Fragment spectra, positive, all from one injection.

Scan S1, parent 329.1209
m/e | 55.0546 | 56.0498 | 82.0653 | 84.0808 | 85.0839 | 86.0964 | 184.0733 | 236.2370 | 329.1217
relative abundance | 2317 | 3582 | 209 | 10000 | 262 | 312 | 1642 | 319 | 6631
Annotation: Small ions: 84.0808 C5H10N+, 56.0498 C3H6N+, 55.0546 C4H7+. Possible markers: 84.0808 (lysine or pipecolate immonium). Tentative formulas, best first: C9H22N4O7P+, score 0.11. It comes off at 10.1 min.

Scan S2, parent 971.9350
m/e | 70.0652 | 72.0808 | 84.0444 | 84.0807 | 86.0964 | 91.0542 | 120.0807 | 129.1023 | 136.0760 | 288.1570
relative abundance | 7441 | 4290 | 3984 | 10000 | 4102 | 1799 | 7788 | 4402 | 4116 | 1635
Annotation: Small ions: 136.0760 C8H10NO+, 129.1023 C6H13N2O+, 120.0807 C8H10N+, 91.0542 C7H7+, 86.0964 C5H12N+, 84.0807 C5H10N+, 84.0444 C4H6NO+, 72.0808 C4H10N+, 70.0652 C4H8N+. Possible markers: 136.0760 (tyrosine immonium), 120.0807 (phenylalanine immonium), 91.0542 (benzyl or tropylium). It comes off at 9.1 min.

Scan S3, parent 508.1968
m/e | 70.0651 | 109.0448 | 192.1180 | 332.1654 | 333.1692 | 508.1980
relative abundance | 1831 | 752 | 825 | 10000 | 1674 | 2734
ion | C4H8N+ | C7H6F+ | C12H15FN+ | C19H23FNO3+ | - | precursor
Annotation: C25H31FNO9+; most likely C25H30FNO9 as [M+H]+. No structure assigned. Class: Organooxygen compounds. It comes off at 6.6 min.
Chance of each structure for C25H30FNO9 [M+H]+: COc1cc(OCC2CNCCC2c2ccc(F)cc2)ccc1OC1OC(C(=O)O)C(O)C(O)C1O, p=15% | COc1cc(OC2OC(C(=O)O)C(O)C(O)C2O)ccc1OCC1CNCCC1c1ccc(F)cc1 (in silico), p=5% | COc1ccc(OCC2CNCCC2c2ccc(F)cc2)cc1OC1OC(C(=O)O)C(O)C(O)C1O (in silico), p=3% | other, p=77%

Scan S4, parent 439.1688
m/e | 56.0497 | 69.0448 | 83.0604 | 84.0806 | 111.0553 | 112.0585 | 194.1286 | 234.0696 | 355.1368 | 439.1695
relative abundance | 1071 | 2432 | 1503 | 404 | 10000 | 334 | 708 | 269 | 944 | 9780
ion | C3H6N+ | C3H5N2+ | C4H7N2+ | C5H10N+ tetrahydropyridinium (piperidine type) | C5H7N2O+ | - | C10H16N3O+ | - | C21H21ClFN2+ | precursor
Annotation: [M+H]+ of C24H24ClFN4O, probably O=c1[nH]ccn1CCN1CCC(c2cn(-c3ccc(F)cc3)c3ccc(Cl)cc23)CC1. It comes off at 9.9 min.
Chance of each structure for C24H24ClFN4O [M+H]+: O=c1[nH]ccn1CCN1CCC(c2cn(-c3ccc(F)cc3)c3ccc(Cl)cc23)CC1, p=79% | other, p=21%

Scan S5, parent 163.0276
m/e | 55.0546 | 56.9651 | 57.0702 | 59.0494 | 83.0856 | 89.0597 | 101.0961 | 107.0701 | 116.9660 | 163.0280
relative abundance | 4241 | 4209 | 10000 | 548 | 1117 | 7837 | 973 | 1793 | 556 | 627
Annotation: Small ions: 59.0494 C3H7O+, 55.0546 C4H7+. It comes off at 6.8 min.

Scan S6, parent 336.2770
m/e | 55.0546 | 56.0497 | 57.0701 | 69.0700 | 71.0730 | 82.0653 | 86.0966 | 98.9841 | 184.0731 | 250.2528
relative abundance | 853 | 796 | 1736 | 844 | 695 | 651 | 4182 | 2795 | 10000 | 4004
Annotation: Small ions: 86.0966 C5H12N+, 82.0653 C5H8N+, 69.0700 C5H9+, 57.0701 C4H9+, 56.0497 C3H6N+, 55.0546 C4H7+. It comes off at 15.2 min.

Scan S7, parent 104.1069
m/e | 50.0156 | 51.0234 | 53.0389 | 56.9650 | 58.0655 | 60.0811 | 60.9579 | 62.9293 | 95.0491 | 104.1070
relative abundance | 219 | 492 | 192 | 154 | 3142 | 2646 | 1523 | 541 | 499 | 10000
ion | - | - | C4H5+ | - | C3H8N+ | C3H10N+ | - | - | - | precursor
Annotation: [M]+ of C5H14NO; probably Choline, C[N+](C)(C)CCO or a near isomer. Class: Organonitrogen compounds. It comes off at 12.0 min.
Chance of each structure for C5H14NO [M]+: Choline, C[N+](C)(C)CCO, p=48% | other, p=52%

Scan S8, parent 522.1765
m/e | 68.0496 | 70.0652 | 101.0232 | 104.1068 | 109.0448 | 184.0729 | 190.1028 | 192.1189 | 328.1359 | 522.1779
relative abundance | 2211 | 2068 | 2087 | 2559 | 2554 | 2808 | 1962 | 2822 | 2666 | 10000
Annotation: Small ions: 104.1068 C5H14NO+, 101.0232 C4H5O3+, 70.0652 C4H8N+, 68.0496 C4H6N+. Possible markers: 104.1068 (choline), 70.0652 (proline immonium). It comes off at 9.2 min.

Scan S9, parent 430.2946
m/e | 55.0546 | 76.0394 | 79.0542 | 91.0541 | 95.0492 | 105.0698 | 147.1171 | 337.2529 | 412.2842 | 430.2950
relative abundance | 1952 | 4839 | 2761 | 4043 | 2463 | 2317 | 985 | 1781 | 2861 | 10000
ion | C4H7+ | C2H6NO2+ | C6H7+ | C7H7+ | C6H7O+ | C8H9+ | C11H15+ | C24H33O+ | C26H38NO3+ | precursor
Annotation: [M+H-2H2O]+ of C26H43NO6; best candidate, uncertain: glycocholic acid, CC(CCC(=O)NCC(=O)O)C1CCC2C3C(O)CC4CC(O)CCC4(C)C3CC(O)C12C. It comes off at 7.8 min.
Chance of each structure for C26H43NO6 [M+H-2H2O]+: glycocholic acid, CC(CCC(=O)NCC(=O)O)C1CCC2C3C(O)CC4CC(O)CCC4(C)C3CC(O)C12C, p=63% | CC(CCC(=O)NCC(=O)O)C1CCC2C3(O)CCC4CC(O)CCC4(C)C3CC(O)C12C, p=7% | glycohyocholic acid, CC(CCC(=O)NCC(=O)O)C1CCC2C3C(O)C(O)C4CC(O)CCC4(C)C3CCC12C, p=4% | other, p=26%

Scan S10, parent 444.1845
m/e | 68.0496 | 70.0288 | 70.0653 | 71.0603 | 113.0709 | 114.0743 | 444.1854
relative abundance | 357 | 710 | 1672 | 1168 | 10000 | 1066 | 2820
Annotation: Small ions: 113.0709 C5H9N2O+, 71.0603 C3H7N2+, 70.0653 C4H8N+, 70.0288 C3H4NO+. Possible markers: 70.0653 (proline immonium). It comes off at 10.0 min.

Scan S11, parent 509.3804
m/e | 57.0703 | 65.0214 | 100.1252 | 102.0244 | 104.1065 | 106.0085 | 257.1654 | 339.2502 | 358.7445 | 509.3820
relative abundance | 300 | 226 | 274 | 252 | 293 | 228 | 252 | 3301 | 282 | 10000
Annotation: Small ions: 104.1065 C5H14NO+, 57.0703 C4H9+. It comes off at 15.4 min.

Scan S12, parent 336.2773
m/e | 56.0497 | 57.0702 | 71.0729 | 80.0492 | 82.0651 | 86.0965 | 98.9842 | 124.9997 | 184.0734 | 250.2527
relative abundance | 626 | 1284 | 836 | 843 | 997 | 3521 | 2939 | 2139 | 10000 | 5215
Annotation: Small ions: 86.0965 C5H12N+, 82.0651 C5H8N+, 80.0492 C5H6N+, 57.0702 C4H9+, 56.0497 C3H6N+. It comes off at 11.2 min.

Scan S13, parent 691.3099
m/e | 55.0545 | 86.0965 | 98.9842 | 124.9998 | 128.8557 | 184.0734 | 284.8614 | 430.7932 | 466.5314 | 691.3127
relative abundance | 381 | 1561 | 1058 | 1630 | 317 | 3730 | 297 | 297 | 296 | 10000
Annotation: Small ions: 86.0965 C5H12N+, 55.0545 C4H7+. It comes off at 14.9 min.

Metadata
Source: Homo sapiens
Instrument: Q Exactive
This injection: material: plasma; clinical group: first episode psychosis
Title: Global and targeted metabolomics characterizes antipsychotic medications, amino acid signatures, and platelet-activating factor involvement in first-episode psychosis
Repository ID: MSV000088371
